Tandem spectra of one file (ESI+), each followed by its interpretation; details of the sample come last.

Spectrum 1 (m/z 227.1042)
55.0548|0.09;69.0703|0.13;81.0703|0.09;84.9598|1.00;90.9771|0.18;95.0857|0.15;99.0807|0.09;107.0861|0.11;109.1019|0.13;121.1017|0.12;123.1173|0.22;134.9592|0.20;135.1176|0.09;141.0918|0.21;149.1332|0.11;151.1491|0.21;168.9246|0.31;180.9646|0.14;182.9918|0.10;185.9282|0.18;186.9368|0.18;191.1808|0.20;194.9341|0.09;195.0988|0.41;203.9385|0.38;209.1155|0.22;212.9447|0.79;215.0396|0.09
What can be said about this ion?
By mass alone: 123.1173 C9H15+, 121.1017 C9H13+, 107.0861 C8H11+, 99.0807 C6H11O+, 95.0857 C7H11+, 81.0703 C6H9+, 69.0703 C5H9+, 55.0548 C4H7+. The spectrum may be mixed. tR 12.9 min. Energy setting: 32.

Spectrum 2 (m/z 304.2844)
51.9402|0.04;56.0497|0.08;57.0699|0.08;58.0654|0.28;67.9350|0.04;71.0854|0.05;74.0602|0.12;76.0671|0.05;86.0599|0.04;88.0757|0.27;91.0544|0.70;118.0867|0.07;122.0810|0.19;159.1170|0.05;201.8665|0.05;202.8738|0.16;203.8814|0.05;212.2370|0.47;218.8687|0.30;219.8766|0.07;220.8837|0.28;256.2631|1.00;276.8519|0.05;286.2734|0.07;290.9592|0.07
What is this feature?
Ranked ion formulas (unconfirmed): C17H38NO3+ 0.94. Under C17H38NO3+: main product ions: 286.2734 C17H36NO2+, 256.2631 C16H34NO+, 212.2370 C14H30N+, 122.0810 C4H12NO3+, 118.0867 C5H12NO2+, 91.0544 C7H7+, 88.0757 C4H10NO+, 86.0599 C4H8NO+, 74.0602 C3H8NO+, 71.0854 C5H11+, 58.0654 C3H8N+, 57.0699 C4H9+, 56.0497 C3H6N+. The spectrum may be mixed. tR 12.9 min. Energy setting: 32.

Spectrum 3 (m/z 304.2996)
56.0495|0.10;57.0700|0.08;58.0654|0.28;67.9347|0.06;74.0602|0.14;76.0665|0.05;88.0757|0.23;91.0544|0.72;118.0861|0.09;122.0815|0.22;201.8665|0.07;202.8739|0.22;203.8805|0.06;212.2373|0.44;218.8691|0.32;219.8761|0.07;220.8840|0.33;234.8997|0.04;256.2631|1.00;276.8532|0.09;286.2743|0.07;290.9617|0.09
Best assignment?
Ion formula probably C21H38N+. The spectrum may be mixed. tR 12.9 min. Energy setting: 32.

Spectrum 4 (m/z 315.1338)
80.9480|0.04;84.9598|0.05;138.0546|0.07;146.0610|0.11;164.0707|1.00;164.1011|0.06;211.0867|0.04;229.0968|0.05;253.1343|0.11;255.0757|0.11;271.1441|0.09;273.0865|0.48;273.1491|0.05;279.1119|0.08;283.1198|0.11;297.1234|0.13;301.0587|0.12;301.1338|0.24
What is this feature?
Ion C17H19N2O4+, likely [M+H]+ of C17H18N2O4; structure open. Confidence 0.79. tR 12.9 min. Energy setting: 32.
Peak formulas, by exact mass: 297.1234 = C17H17N2O3+; 273.0865 = C14H13N2O4+; 271.1441 = C16H19N2O2+; 255.0757 = C14H11N2O3+; 253.1343 = C16H17N2O+; 229.0968 = C13H13N2O2+; 211.0867 = C13H11N2O+; 164.0707 = C9H10NO2+; 146.0610 = C9H8NO+; 138.0546 = C7H8NO2+

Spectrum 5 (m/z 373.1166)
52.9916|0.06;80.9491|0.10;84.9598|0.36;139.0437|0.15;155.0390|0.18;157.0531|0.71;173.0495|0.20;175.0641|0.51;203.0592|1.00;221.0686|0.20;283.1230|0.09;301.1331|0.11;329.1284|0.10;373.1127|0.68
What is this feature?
Probably not a sample metabolite as such: calcium adduct ion, CaC15H25O8+. Confidence 0.77. tR 12.9 min. Energy setting: 32.

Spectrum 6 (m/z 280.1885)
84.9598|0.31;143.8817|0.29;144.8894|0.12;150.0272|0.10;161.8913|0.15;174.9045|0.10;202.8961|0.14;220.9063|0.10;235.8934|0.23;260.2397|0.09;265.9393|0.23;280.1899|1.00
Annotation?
Likely inorganic or metal-containing ion. Confidence 0.80. tR 12.9 min. Energy setting: 32.

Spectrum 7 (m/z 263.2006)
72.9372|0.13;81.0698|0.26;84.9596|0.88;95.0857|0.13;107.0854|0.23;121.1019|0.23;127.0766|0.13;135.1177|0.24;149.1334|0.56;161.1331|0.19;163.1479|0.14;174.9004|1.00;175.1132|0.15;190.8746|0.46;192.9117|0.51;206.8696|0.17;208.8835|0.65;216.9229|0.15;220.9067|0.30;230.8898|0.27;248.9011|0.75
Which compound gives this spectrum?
Ion formula probably C17H27O2+. This ion alone may not settle the call. Much of the strong signal is not assigned to this ion. The spectrum may be mixed. tR 12.9 min. Energy setting: 32.

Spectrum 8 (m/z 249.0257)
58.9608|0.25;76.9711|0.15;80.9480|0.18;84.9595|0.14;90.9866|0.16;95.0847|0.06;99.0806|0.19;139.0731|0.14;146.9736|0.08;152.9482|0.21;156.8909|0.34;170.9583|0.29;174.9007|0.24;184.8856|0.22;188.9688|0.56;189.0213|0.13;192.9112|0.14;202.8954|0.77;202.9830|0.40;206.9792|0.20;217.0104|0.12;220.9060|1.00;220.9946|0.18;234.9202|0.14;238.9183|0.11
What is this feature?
Likely inorganic or metal-containing ion. Confidence 0.80. The spectrum may be mixed. tR 12.9 min. Energy setting: 32.

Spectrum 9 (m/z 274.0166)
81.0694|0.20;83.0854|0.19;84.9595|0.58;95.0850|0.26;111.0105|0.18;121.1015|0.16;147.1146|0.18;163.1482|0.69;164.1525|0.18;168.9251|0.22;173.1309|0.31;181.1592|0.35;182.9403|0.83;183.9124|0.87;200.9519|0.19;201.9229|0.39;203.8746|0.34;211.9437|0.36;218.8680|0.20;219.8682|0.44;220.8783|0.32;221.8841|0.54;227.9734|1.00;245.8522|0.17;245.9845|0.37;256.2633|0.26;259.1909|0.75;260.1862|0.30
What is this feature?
Likely inorganic or metal-containing ion. This scan alone may not settle the call. Confidence 0.78. tR 12.9 min. Energy setting: 32.

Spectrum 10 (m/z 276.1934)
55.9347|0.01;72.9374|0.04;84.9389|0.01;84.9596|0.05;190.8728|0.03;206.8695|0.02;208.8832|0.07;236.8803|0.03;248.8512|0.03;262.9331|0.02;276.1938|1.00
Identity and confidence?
Likely inorganic or metal-containing ion. Confidence 0.80. tR 12.9 min. Energy setting: 32.

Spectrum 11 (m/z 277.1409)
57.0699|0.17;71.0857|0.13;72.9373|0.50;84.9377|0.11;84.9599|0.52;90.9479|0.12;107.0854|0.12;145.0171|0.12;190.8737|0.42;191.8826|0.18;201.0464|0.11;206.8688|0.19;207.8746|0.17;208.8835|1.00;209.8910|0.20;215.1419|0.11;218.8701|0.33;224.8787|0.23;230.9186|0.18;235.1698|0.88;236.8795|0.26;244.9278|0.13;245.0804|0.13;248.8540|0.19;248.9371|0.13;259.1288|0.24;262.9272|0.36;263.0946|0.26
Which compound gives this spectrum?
Likely inorganic or metal-containing ion. Confidence 0.80. The spectrum may be mixed. tR 12.9 min. Energy setting: 32.

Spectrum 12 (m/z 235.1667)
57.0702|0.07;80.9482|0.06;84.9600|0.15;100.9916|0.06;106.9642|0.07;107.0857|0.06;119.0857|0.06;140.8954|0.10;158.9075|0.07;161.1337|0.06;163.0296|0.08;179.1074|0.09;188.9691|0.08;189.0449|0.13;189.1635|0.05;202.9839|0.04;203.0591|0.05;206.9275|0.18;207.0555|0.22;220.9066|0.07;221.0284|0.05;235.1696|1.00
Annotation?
By mass alone: 57.0702 C4H9+. The spectrum may be mixed. tR 12.9 min. Energy setting: 32.

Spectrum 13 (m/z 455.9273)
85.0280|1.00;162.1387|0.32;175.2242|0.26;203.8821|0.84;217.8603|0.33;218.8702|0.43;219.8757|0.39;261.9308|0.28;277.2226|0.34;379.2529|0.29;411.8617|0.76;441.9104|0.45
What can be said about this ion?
Likely inorganic or metal-containing ion. Confidence 0.65. tR 12.9 min. Energy setting: 32.

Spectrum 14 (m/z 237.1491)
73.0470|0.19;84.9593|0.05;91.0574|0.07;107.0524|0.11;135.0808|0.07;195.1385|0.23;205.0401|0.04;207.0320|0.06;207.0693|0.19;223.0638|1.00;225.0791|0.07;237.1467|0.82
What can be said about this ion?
Likely siloxane background ion. Confidence 0.95. The spectrum may be mixed. tR 12.9 min. Energy setting: 32.

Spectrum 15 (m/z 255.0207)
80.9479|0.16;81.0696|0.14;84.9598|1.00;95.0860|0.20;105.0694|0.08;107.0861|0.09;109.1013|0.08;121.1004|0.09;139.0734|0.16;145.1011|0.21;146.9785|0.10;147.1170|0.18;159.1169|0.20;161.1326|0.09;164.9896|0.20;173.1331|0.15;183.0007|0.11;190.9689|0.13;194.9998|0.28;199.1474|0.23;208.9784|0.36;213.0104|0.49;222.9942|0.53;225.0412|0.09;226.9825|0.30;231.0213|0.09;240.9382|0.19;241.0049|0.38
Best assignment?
Probably not a sample metabolite as such: calcium adduct ion, CaC6H15O6S+. Confidence 0.57. The spectrum may be mixed. tR 12.9 min. Energy setting: 32.

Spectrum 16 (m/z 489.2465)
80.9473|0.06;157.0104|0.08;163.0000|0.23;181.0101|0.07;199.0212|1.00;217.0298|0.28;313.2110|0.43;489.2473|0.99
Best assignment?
Likely Androsterone glucuronide, CC12CCC3C(CCC4CC(OC5OC(C(=O)O)C(O)C(O)C5O)CCC43C)C1CCC2=O or a close isomer (C25H38O8, [M+Na]+). Confidence 0.89. tR 12.9 min. Energy setting: 32.
Possible structures for C25H38O8 [M+Na]+ (probability): Androsterone glucuronide, CC12CCC3C(CCC4CC(OC5OC(C(=O)O)C(O)C(O)C5O)CCC43C)C1CCC2=O (89%); 5alpha-dihydrotestosterone 17-O-(beta-glucuronate), CC12CCC(=O)CC1CCC1C2CCC2(C)C(OC3OC(C(=O)O)C(O)C(O)C3O)CCC12 (5%); other (6%)
Peak formulas, by exact mass: 489.2473 = precursor; 199.0212 = C6H8NaO6+; 181.0101 = C6H6NaO5+; 163.0000 = C6H4NaO4+; 157.0104 = C4H6NaO5+

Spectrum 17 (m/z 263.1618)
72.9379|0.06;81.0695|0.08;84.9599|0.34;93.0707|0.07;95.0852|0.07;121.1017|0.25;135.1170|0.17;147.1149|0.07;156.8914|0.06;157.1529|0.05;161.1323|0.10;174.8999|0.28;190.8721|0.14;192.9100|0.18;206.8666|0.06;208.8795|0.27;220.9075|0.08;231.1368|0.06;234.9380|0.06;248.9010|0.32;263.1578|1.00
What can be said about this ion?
Likely inorganic or metal-containing ion. This scan alone may not settle the call. Confidence 0.78. The spectrum may be mixed. tR 12.9 min. Energy setting: 32.

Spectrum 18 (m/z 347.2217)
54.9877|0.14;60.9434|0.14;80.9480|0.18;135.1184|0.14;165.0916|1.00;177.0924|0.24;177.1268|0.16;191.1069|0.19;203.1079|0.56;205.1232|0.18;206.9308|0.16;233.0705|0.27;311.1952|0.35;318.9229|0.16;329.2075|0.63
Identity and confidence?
Composition C21H31O4+; not identified further. tR 13.0 min. Energy setting: 32.

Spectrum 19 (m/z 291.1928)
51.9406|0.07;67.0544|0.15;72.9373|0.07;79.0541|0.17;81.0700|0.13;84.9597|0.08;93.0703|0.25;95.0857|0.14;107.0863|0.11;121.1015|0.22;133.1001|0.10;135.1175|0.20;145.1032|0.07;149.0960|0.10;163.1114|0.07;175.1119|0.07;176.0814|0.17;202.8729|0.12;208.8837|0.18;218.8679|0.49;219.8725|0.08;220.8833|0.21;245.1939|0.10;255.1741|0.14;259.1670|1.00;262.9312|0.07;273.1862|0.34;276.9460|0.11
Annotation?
Mass differences fit CH4O to 259.1670. By mass alone: 135.1175 C10H15+, 121.1015 C9H13+, 95.0857 C7H11+, 93.0703 C7H9+, 81.0700 C6H9+, 79.0541 C6H7+, 67.0544 C5H7+. The spectrum may be mixed. tR 13.0 min. Energy setting: 32.

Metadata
Species: Homo sapiens
Instrument: Thermo Q Exactive HF-X Orbitrap
Study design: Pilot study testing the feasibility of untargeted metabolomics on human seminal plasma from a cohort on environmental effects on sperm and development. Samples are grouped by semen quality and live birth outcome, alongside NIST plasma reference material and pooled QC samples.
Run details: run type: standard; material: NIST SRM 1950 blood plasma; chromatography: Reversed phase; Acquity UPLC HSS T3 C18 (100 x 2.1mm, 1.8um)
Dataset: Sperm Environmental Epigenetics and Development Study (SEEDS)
